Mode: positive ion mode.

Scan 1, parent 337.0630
132.0108 3
138.0525 2
146.0178 2
160.0358 1
175.0445 2
178.0077 2 C3H4N3O6+
203.0778 5
204.0255 11
219.0330 1
233.0498 2
247.0483 1
247.0724 3
279.0566 9 C8H7N8O4+ (loss of C2H2O2)
337.0627 100 C10H9N8O6+ precursor
Call: Best ion formula, uncertain: C10H9N8O6+. A better scan would help confirm this. (p = 0.89). RT 15 s.
Chance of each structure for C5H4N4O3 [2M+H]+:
  Uric acid, O=c1[nH]c(=O)c2[nH]c(O)nc2[nH]1, p=30%
  none of these, p=70%

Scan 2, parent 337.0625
132.0033 4
134.0191 2
146.0190 4
175.0433 2
178.0103 2
203.0782 2
204.0243 9
205.0319 2
217.0583 2
233.0503 3
247.0681 2 C8H7N8O2+ (loss of C2H2O4)
261.0412 1
279.0555 10 C8H7N8O4+ (loss of C2H2O2)
337.0626 100 C10H9N8O6+ precursor
Call: Best ion formula, uncertain: C10H9N8O6+. A better scan would help confirm this. (p = 0.86). RT 16 s.
Chance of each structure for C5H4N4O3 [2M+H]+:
  Uric acid, O=c1[nH]c(=O)c2[nH]c(O)nc2[nH]1, p=30%
  none of these, p=70%

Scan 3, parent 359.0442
134.0170 2
138.0548 2
172.9746 2
191.0383 2
199.9892 4
203.0736 2
204.0231 4
228.9265 2
255.0322 3
269.0480 32 C8H6N8NaO2+ (loss of C2H2O4)
301.0351 9
315.0512 7
323.0205 2
359.0438 100 C10H8N8NaO6+ precursor
Call: Best ion formula, uncertain: C10H8N8NaO6+. Another ion of the same compound would help confirm this. (p = 0.79). RT 16 s.

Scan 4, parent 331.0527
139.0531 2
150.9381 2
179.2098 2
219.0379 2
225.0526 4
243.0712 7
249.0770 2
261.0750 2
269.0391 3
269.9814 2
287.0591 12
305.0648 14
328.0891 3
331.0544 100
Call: Composition C10H16KN2O8+; not identified further. Another ion of the same compound would help confirm this. RT 19 s.

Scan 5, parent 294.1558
114.0551 3
132.0657 33 C5H10NO3+
160.0610 100 C6H10NO4+
161.0652 7
247.0930 5
276.1458 3
Call: C12H24NO7+; most likely C12H23NO7 as [M+H]+. No structure assigned. Likely class: Carboxylic acids and derivatives. (p = 0.77). RT 25 s.

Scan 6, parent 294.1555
114.0544 3
132.0659 34 C5H10NO3+
160.0609 100 C6H10NO4+
161.0643 5
247.0946 5
276.1443 4 C12H22NO6+ (loss of H2O)
Call: C12H24NO7+; most likely C12H23NO7 as [M+H]+. No structure assigned. (p = 0.77). RT 26 s.

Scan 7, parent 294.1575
114.0540 3
132.0662 27 C5H10NO3+
160.0614 100 C6H10NO4+
161.0634 6
247.0934 4
276.1414 4
Call: C12H24NO7+; most likely C12H23NO7 as [M+H]+. No structure assigned. Likely class: Carboxylic acids and derivatives. (p = 0.77). RT 27 s.

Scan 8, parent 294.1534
132.0664 21 C5H10NO3+
132.1032 4
133.0694 3
160.0613 100 C6H10NO4+
161.0626 7
162.0644 3
174.1148 3
247.0974 2
258.1342 3
294.1501 3 C12H24NO7+ precursor
Call: C12H24NO7+; most likely C12H23NO7 as [M+H]+. No structure assigned. Likely class: Carboxylic acids and derivatives. (p = 0.77). RT 34 s.

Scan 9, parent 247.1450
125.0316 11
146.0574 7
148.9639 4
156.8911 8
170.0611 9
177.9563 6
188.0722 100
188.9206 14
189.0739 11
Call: Composition C14H19N2O2+; not identified further. A better scan would help confirm this. RT 117 s.

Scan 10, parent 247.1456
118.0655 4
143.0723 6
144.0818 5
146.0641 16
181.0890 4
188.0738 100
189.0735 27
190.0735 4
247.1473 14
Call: Best ion formula, uncertain: C14H19N2O2+. A better scan would help confirm this. Some main peaks are unassigned, so the spectrum may be mixed. RT 120 s.

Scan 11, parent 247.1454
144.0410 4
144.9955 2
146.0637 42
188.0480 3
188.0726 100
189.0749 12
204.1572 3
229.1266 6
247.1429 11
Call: Composition C14H19N2O2+; not identified further. A better scan would help confirm this. Some main peaks are unassigned, so the spectrum may be mixed. RT 121 s.

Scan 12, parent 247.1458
144.0826 8
146.0619 18
147.0661 5
170.0565 4
187.9188 6
188.0706 100 C11H10NO2+ (loss of C3H9N)
213.0043 5
219.8975 4
247.1445 25 C14H19N2O2+ precursor
Call: Composition C14H19N2O2+; not identified further. A better scan would help confirm this. (p = 0.98). RT 121 s.

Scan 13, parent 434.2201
147.1162 3 C11H15+
199.1169 4
201.1291 3
205.0965 4
218.9070 3
237.1078 4
258.1815 25
259.1890 18 C14H27O4+
373.0235 3
376.4594 5
401.1008 3
434.2190 100 C23H32NO7+ precursor
Call: Best ion formula, uncertain: C23H32NO7+. A better scan would help confirm this. (p = 0.74). RT 129 s.

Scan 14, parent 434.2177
199.1123 3 C14H15O+
213.1280 1 C15H17O+
258.1858 24 C17H24NO+
259.1898 9
260.1878 1
299.0068 1
366.8863 2
383.0258 2
383.1083 2
388.0454 2
390.8965 2
392.8914 1
430.8390 2
434.2169 100 C23H32NO7+ precursor
Call: Best ion formula, uncertain: C23H32NO7+. A better scan would help confirm this. (p = 0.74). RT 131 s.
Chance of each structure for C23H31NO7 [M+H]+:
  dextrorphan O-glucuronide, CN1CCC23CCCCC2C1Cc1ccc(OC2OC(C(=O)O)C(O)C(O)C2O)cc13, p=24%
  CN1CCC23CCC1CC2CCc1ccc(OC2OC(C(=O)O)C(O)C(O)C2O)cc13, p=3%
  none of these, p=73%

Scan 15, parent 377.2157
149.0272 8
309.1691 11 C17H25O5+ (loss of CH8O3)
325.1646 6 C17H25O6+ (loss of CH8O2)
377.2137 100 C18H33O8+ precursor
Call: Best ion formula, uncertain: C18H33O8+. Another ion of the same compound would help confirm this. (p = 0.62). RT 154 s.

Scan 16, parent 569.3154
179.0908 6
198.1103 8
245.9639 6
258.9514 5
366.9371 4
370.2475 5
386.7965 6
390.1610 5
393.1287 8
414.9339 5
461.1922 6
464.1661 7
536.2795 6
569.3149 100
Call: Composition C24H50NaO13+; not identified further. Another ion of the same compound would help confirm this. RT 157 s.

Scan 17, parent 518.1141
203.0392 8 C8H9ClFN2O+
205.0361 5
276.9668 3
297.0600 8
298.0495 4
324.0703 69
325.0718 7
326.0656 14
327.0663 3
342.0829 22
343.0862 5
344.0798 17
485.0024 3
518.1112 100 C24H22ClFN3O7+ precursor
Call: Composition C24H22ClFN3O7+; not identified further. Likely class: Benzodiazepines. (p = 0.99). RT 169 s.

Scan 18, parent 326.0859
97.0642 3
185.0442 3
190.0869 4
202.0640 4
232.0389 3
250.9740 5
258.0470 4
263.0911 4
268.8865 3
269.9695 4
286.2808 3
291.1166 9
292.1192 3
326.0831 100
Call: [M+H]+ of C18H13ClFN3, probably Midazolam, Cc1ncc2n1-c1ccc(Cl)cc1C(c1ccccc1F)=NC2. RT 182 s.

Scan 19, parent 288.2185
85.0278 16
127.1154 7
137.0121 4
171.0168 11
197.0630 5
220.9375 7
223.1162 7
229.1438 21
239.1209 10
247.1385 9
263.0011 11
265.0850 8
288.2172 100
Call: Best ion formula, uncertain: C15H30NO4+. RT 187 s.

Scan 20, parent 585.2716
223.1604 6
267.1117 10 C16H15N2O2+
282.1123 16 C17H16NO3+
283.1193 6
285.1255 26 C21H17O+
286.1316 7
287.1403 8
299.1399 37
445.1666 6
463.5133 7
498.2332 8 C30H32N3O4+ (loss of C3H5NO2)
568.2429 50 C33H34N3O6+ (loss of NH3)
569.2477 27
585.2706 100 C33H37N4O6+ precursor
Call: Best ion formula, uncertain: C33H37N4O6+. Likely class: Tetrapyrroles and derivatives. A better scan would help confirm this. (p = 0.82). RT 204 s.
Chance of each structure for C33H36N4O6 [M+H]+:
  C=CC1=C(C)C(=O)NC1=Cc1[nH]c(Cc2[nH]c(C=C3NC(=O)C(C)=C3C=C)c(C)c2CCC(=O)O)c(CCC(=O)O)c1C, p=9%
  C=Cc1c(Cc2[nH]c(C=C3NC(=O)C(C)=C3CCC(=O)O)c(C)c2C=C)[nH]c(C=C2NC(=O)C(C)=C2CCC(=O)O)c1C, p=3%
  C=Cc1c(Cc2[nH]c(C=c3[nH]c(O)c(CCC(=O)O)c3=C)c(C)c2C=C)[nH]c(C=c2[nH]c(O)c(CCC(=O)O)c2=C)c1C, p=3%
  none of these, p=85%

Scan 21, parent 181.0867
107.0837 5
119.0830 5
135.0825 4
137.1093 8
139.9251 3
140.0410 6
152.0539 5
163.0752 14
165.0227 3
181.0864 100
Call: C10H13O3+; most likely C10H12O3 as [M+H]+. No structure assigned. RT 205 s.

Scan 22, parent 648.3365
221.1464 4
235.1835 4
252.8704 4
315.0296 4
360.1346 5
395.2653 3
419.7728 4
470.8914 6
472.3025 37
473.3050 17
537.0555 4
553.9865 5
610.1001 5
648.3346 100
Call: Best ion formula, uncertain: C32H51NNaO11+. A better scan would help confirm this. (p = 0.72). RT 207 s.

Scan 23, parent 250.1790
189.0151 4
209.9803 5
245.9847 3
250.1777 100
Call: Best ion formula, uncertain: C15H24NO2+. A better scan would help confirm this. RT 215 s.

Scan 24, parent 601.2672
149.1364 3
285.1187 3
299.1381 100 C17H19N2O3+
300.1454 22
301.1210 3
301.1568 7 C22H21O+
302.1524 3
303.1345 23
370.3206 4
387.3290 8
478.2397 4
525.0904 3
563.1517 4
601.2651 4 C33H37N4O7+ precursor
Call: C33H37N4O7+; most likely C33H36N4O7 as [M+H]+. No structure assigned. Likely class: Tetrapyrroles and derivatives. (p = 0.88). RT 217 s.

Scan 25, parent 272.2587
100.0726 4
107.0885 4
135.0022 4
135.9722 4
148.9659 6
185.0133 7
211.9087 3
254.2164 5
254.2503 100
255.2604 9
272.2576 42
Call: Best ion formula, uncertain: C16H34NO2+. RT 225 s.

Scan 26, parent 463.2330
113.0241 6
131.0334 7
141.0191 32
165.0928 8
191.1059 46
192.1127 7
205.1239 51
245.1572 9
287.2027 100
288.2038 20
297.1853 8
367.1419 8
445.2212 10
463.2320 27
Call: Best ion formula, uncertain: C25H35O8+. A better scan would help confirm this. RT 228 s.

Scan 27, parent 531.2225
217.1207 3
243.1952 2 C14H27O3+
309.1820 7
310.0703 2
310.1825 2
355.1870 27 C20H28NaO4+
356.1942 9
389.1104 2
418.1820 2
427.8765 2
448.0938 3
528.3254 5
529.3460 3
531.2207 100 C26H36NaO10+ precursor
Call: Best ion formula, uncertain: C26H36NaO10+. A better scan would help confirm this. (p = 0.79). RT 228 s.

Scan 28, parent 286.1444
84.0797 2
112.0740 5 C6H10NO+
115.0554 4 C9H7+
135.0450 12 C8H7O2+
137.1339 2
144.0407 2
150.0961 2
159.0410 3
171.0473 5
173.0406 2
201.0556 63 C12H9O3+ (loss of C5H11N)
202.0616 7
227.1179 2
286.1454 100 C17H20NO3+ precursor
Call: Composition C17H20NO3+; not identified further. A better scan would help confirm this. (p = 0.95). RT 234 s.

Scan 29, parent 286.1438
113.0790 1
115.0551 3 C9H7+
134.9021 1
135.0429 7 C8H7O2+
143.0463 2
151.1005 4
171.0431 3 C11H7O2+
173.0622 3
201.0552 52 C12H9O3+ (loss of C5H11N)
202.0580 5
203.0344 2
251.9474 1
275.9300 2
286.1442 100 C17H20NO3+ precursor
Call: Composition C17H20NO3+; not identified further. A better scan would help confirm this. (p = 0.95). RT 236 s.

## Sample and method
Sample origin: Homo sapiens
Instrument: maXis
Project: DrugMetabolism
